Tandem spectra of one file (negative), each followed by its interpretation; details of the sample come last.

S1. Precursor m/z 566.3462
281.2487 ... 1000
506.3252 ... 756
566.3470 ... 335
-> Likely formula C26H52NO7P ([M+HCOO]-, ion C27H53NO9P-). (p = 0.99).
Peak assignments: 281.2487 = C18H33O2-; 506.3252 = C25H49NO7P- (loss of C2H4O2); 566.3470 = precursor

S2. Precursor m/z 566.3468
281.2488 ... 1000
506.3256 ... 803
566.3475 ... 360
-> Likely formula C26H52NO7P ([M+HCOO]-, ion C27H53NO9P-). (p = 0.99).
Peak assignments: 281.2488 = C18H33O2-; 506.3256 = C25H49NO7P- (loss of C2H4O2); 566.3475 = precursor

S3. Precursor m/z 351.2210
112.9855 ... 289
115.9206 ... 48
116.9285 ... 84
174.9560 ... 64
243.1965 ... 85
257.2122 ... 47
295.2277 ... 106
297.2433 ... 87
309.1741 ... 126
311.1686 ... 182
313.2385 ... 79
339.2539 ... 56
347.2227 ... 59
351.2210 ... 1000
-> Ion formula C17H35O5S-; adduct and structure open. A better scan would help confirm this.

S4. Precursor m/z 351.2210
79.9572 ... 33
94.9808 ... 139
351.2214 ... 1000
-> Likely formula C17H36O5S ([M-H]-, ion C17H35O5S-). (p = 0.98).
Peak assignments: 94.9808 = CH3O3S-; 351.2214 = precursor
Possible structures for C17H36O5S [M-H]- (probability): CCCCCCCCCCCCCCOCC(O)CS(=O)(=O)O (in silico): 8%; CCCCCCCCCCCCCCC(O)C(O)CS(=O)(=O)O (in silico): 7%; other: 85%

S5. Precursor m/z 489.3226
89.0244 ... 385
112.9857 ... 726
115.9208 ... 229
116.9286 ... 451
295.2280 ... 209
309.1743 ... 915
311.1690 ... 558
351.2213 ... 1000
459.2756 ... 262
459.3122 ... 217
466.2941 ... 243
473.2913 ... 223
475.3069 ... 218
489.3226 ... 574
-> Losses from the precursor: CH2O to 459.3122. Low-mass fragments fit 89.0244 C3H5O3-. Possible markers: 89.0244 (lactate).

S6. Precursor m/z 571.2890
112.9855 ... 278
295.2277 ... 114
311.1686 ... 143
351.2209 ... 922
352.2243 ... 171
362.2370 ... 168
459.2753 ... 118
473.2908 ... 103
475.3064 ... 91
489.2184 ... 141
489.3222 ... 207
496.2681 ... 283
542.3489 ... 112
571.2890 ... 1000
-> Ion formula C25H48O12P-; adduct and structure open. A better scan would help confirm this.

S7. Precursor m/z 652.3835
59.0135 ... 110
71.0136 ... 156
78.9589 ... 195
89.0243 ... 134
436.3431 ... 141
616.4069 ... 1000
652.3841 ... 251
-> Probably HexCer 26:2;O4, C32H59NO10, as [M+Cl]-. This ion alone may not settle the call. (p = 0.75).
Peak assignments: 59.0135 = C2H3O2-; 71.0136 = C3H3O2-; 78.9589 = CClO2-; 89.0243 = C3H5O3-; 436.3431 = C26H46NO4-; 616.4069 = C32H58NO10- (loss of HCl); 652.3841 = precursor

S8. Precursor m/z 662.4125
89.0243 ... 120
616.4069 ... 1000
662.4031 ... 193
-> Tentative composition C33H60NO12-. (p = 0.81).
Peak assignments: 89.0243 = C3H5O3-; 616.4069 = C32H58NO10- (loss of CH2O2)

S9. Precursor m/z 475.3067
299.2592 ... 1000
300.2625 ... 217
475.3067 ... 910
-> Ion formula C28H43O6-; adduct and structure open. A better scan would help confirm this. (p = 0.96).
Peak assignments: 299.2592 = C18H35O3- (loss of C10H8O3); 475.3067 = precursor

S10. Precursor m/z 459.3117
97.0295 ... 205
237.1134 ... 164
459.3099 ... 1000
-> Ion formula C28H43O5-; adduct and structure open. (p = 0.98).
Peak assignments: 97.0295 = C5H5O2-; 237.1134 = C13H17O4-; 459.3099 = precursor

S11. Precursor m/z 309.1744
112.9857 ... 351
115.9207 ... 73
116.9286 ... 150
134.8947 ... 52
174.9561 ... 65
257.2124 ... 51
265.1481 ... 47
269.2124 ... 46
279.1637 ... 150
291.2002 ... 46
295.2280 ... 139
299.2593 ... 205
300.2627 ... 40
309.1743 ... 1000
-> Losses from the precursor: CH2O to 279.1637.

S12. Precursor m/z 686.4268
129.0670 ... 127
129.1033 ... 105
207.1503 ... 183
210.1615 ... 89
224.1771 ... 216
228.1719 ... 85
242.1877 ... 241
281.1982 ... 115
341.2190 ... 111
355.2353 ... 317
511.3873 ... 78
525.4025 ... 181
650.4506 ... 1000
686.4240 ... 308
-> Likely formula C34H61N5O7 ([M+Cl]-, ion C34H61ClN5O7-). Likely class: Peptidomimetics. (p = 0.81).
Peak assignments: 129.0670 = C5H9N2O2-; 129.1033 = C6H13N2O-; 207.1503 = C12H19N2O-; 210.1615 = C11H20N3O-; 224.1771 = C12H22N3O-; 228.1719 = C11H22N3O2-; 242.1877 = C12H24N3O2-; 281.1982 = C14H25N4O2-; 341.2190 = C16H29N4O4-; 355.2353 = C17H31N4O4-; 525.4025 = C28H53N4O5- (loss of C6H8ClNO2); 650.4506 = C34H60N5O7- (loss of HCl); 686.4240 = precursor

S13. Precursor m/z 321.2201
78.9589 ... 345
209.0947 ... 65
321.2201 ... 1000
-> Likely formula C16H35O4P ([M-H]-, ion C16H34O4P-). (p = 0.98).
Peak assignments: 78.9589 = O3P-; 209.0947 = C8H18O4P- (loss of C8H16); 321.2201 = precursor
Possible structures for C16H35O4P [M-H]- (probability): Bis(2-ethylhexyl) phosphate, CCCCC(CC)COP(=O)(O)OCC(CC)CCCC: 30%; dioctyl hydrogen phosphate, CCCCCCCCOP(=O)(O)OCCCCCCCC: 9%; bis(6-methylheptyl) hydrogen phosphate, CC(C)CCCCCOP(=O)(O)OCCCCCC(C)C: 6%; other: 55%

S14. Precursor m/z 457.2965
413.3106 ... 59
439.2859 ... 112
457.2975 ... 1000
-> Tentative composition C28H41O5-. (p = 0.60).
Peak assignments: 439.2859 = C28H39O4- (loss of H2O); 457.2975 = precursor

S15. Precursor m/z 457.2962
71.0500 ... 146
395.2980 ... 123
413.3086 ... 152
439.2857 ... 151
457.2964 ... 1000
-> Likely formula C28H42O5 ([M-H]-, ion C28H41O5-). (p = 0.81).
Peak assignments: 71.0500 = C4H7O-; 439.2857 = C28H39O4- (loss of H2O); 457.2964 = precursor

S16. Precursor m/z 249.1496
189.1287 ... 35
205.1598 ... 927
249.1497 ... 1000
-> Likely formula C15H22O3 ([M-H]-, ion C15H21O3-). (p = 0.99).
Peak assignments: 205.1598 = C14H21O- (loss of CO2); 249.1497 = precursor

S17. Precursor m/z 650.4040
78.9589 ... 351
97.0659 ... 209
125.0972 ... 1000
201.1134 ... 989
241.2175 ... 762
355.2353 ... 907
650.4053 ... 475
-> Low-mass fragments fit 125.0972 C8H13O-, 97.0659 C6H9O-.

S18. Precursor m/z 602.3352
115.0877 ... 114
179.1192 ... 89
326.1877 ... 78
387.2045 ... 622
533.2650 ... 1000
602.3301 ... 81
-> Low-mass fragments fit 115.0877 C5H11N2O-. Tentative formulas, best first: C34H44N5O5- 0.13.

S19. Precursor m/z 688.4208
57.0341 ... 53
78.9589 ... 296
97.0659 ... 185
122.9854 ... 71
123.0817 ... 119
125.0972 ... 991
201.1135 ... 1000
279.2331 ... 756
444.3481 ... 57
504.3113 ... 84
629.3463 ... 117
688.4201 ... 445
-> Tentative composition C35H63NO10P-.
Peak assignments: 57.0341 = C3H5O-; 78.9589 = O3P-; 97.0659 = C6H9O-; 122.9854 = C2H4O4P-; 123.0817 = C8H11O-; 125.0972 = C8H13O-; 201.1135 = C10H17O4-; 279.2331 = C18H31O2-; 444.3481 = C28H46NO3-; 504.3113 = C25H47NO7P- (loss of C10H16O3); 629.3463 = C32H54O10P- (loss of C3H9N); 688.4201 = precursor

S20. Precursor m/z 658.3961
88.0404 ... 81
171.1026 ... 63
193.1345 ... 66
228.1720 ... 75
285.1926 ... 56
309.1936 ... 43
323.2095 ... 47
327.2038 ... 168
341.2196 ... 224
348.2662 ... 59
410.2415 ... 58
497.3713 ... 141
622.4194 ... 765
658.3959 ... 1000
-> Likely formula C32H57N5O7 ([M+Cl]-, ion C32H57ClN5O7-). (p = 0.86).
Peak assignments: 88.0404 = C3H6NO2-; 171.1026 = C9H15O3-; 193.1345 = C11H17N2O-; 228.1720 = C11H22N3O2-; 285.1926 = C13H25N4O3-; 309.1936 = C15H25N4O3-; 323.2095 = C16H27N4O3-; 327.2038 = C15H27N4O4-; 341.2196 = C16H29N4O4-; 348.2662 = C20H34N3O2-; 410.2415 = C19H32N5O5-; 497.3713 = C26H49N4O5- (loss of C6H8ClNO2); 622.4194 = C32H56N5O7- (loss of HCl); 658.3959 = precursor
Possible structures for C32H57N5O7 [M+Cl]- (probability): emericellamide F, CCCCCCCCC(C)C1CC(=O)NCC(=O)NC(C(C)C)C(=O)NC(CC(C)C)C(=O)NC(C)C(=O)NC(C)C(=O)O1: 9%; emericellamide E, CCCCCCCCCC1OC(=O)C(C)NC(=O)C(C)NC(=O)C(CC(C)C)NC(=O)C(C(C)C)NC(=O)CNC(=O)C1C: 8%; other: 83%

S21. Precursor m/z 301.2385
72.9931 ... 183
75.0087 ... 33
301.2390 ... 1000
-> Likely formula C17H34O4 ([M-H]-, ion C17H33O4-). (p = 0.98).
Peak assignments: 72.9931 = C2HO3-; 75.0087 = C2H3O3-; 301.2390 = precursor
Possible structures for C17H34O4 [M-H]- (probability): CCCCCCCCCCCCCCC(O)C(O)C(=O)O (in silico): 9%; 2-(1-methoxytetradecan-2-yloxy)acetic acid, CCCCCCCCCCCCC(COC)OCC(=O)O: 4%; other: 87%

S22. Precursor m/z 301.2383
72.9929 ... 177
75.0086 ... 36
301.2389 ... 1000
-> Likely formula C17H34O4 ([M-H]-, ion C17H33O4-). (p = 0.98).
Peak assignments: 72.9929 = C2HO3-; 75.0086 = C2H3O3-; 301.2389 = precursor
Possible structures for C17H34O4 [M-H]- (probability): CCCCCCCCCCCCCCC(O)C(O)C(=O)O (in silico): 9%; 2-(1-methoxytetradecan-2-yloxy)acetic acid, CCCCCCCCCCCCC(COC)OCC(=O)O: 4%; other: 87%

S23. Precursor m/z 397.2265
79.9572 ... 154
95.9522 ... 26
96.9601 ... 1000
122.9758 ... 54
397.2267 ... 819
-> [M-H]- of C18H38O7S; a weak lead is 2-[2-(2-dodecoxyethoxy)ethoxy]ethyl hydrogen sulfate, CCCCCCCCCCCCOCCOCCOCCOS(=O)(=O)O or something close to it. Likely class: Organic sulfuric acids and derivatives. (p = 0.59).
Peak assignments: 96.9601 = HO4S-; 122.9758 = C2H3O4S-; 397.2267 = precursor
Possible structures for C18H38O7S [M-H]- (probability): 2-[2-(2-dodecoxyethoxy)ethoxy]ethyl hydrogen sulfate, CCCCCCCCCCCCOCCOCCOCCOS(=O)(=O)O: 59%; other: 41%

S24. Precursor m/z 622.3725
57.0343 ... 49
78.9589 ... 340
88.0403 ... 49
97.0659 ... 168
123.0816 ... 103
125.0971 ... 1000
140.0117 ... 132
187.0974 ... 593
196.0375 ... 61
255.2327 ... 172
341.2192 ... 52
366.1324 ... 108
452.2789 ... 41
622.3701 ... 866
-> A weak lead: PE 25:1;O2, C30H58NO10P, [M-H]-. (p = 0.64).
Peak assignments: 57.0343 = C3H5O-; 78.9589 = O3P-; 88.0403 = C3H6NO2-; 97.0659 = C6H9O-; 123.0816 = C8H11O-; 125.0971 = C8H13O-; 140.0117 = C2H7NO4P-; 187.0974 = C9H15O4-; 196.0375 = C5H11NO5P-; 255.2327 = C16H31O2-; 366.1324 = C14H25NO8P-; 452.2789 = C21H43NO7P- (loss of C9H14O3); 622.3701 = precursor

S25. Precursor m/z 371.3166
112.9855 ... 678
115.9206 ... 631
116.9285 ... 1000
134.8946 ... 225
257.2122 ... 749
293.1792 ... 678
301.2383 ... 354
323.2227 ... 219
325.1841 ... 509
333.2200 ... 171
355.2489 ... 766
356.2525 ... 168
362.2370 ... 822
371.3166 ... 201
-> Tentative composition C22H43O4-. Some main peaks are unassigned, so the spectrum may be mixed.

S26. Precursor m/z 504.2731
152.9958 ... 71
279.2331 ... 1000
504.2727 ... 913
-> Likely formula C24H44NO8P ([M-H]-, ion C24H43NO8P-). (p = 0.99).
Peak assignments: 152.9958 = C3H6O5P-; 279.2331 = C18H31O2-; 504.2727 = precursor
Possible structures for C24H44NO8P [M-H]- (probability): CCCCCC=CCC=CCCCCCCCC(=O)OCC(O)COP(=O)(O)OCCNC=O (in silico): 18%; CCCCC=CCC=CCCCCCCCC(=O)NCCOP(=O)(O)OCC(O)COC(C)=O: 6%; other: 76%

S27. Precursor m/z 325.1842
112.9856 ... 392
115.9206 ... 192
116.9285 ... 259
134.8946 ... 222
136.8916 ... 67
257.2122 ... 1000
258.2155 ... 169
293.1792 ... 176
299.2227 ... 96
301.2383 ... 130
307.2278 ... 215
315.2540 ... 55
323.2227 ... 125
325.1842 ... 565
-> Ion formula C18H29O3S-; adduct and structure open. A better scan would help confirm this. Some main peaks are unassigned, so the spectrum may be mixed.

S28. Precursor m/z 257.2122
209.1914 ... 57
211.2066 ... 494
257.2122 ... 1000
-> Ion formula C15H29O3-; adduct and structure open. (p = 1.00).
Peak assignments: 209.1914 = C14H25O- (loss of CH4O2); 211.2066 = C14H27O- (loss of CH2O2); 257.2122 = precursor

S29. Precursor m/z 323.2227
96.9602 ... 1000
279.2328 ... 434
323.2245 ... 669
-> Likely formula C19H32O4 ([M-H]-, ion C19H31O4-).
